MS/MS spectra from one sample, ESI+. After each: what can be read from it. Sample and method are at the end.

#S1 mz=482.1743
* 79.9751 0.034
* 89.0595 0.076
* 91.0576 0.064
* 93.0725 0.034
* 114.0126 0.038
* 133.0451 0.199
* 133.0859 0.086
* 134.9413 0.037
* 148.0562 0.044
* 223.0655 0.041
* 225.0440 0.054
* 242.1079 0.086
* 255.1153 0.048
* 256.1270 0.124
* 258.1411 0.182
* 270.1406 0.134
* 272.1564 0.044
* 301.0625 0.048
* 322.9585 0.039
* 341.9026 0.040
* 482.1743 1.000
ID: By mass alone: 133.0859 C6H13O3+, 89.0595 C4H9O2+. Retention time: 206 s.

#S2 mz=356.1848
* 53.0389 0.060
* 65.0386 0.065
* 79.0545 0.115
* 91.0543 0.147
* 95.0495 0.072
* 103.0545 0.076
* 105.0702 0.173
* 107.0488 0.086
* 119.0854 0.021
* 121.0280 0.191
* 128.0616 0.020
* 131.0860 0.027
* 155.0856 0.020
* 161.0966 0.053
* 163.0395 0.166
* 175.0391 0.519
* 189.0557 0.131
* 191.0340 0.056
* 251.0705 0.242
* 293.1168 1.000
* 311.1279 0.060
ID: By mass alone: 121.0280 C7H5O2+, 107.0488 C7H7O+, 105.0702 C8H9+, 103.0545 C8H7+, 95.0495 C6H7O+, 91.0543 C7H7+, 79.0545 C6H7+, 65.0386 C5H5+, 53.0389 C4H5+. Retention time: 208 s.

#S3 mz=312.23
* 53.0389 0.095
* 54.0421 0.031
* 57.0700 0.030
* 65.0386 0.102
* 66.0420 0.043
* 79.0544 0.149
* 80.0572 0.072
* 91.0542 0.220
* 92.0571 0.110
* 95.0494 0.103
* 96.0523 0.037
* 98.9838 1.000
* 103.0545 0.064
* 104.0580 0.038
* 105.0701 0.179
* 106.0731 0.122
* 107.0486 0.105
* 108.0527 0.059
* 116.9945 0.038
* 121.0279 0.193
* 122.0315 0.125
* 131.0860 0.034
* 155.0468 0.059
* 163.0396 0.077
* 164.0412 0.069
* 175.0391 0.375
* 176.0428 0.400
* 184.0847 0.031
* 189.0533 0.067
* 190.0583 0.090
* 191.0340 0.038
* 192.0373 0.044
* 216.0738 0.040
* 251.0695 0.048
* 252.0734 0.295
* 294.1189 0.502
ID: By mass alone: 105.0701 C8H9+, 103.0545 C8H7+, 95.0494 C6H7O+, 91.0542 C7H7+, 79.0544 C6H7+, 65.0386 C5H5+, 53.0389 C4H5+. Retention time: 213 s.

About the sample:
Organism: Homo sapiens
Acquired on: Q Exactive
Preparation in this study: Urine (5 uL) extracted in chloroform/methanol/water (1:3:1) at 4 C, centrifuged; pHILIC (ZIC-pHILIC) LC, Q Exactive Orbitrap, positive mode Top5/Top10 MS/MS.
Clinical group: resistant hypertension patients
Extract: chloroform/methanol/water (1:3:1)
Method: pHILIC, Q Exactive, positive mode MS/MS
Material: urine
Smoking: ExSmoker
Data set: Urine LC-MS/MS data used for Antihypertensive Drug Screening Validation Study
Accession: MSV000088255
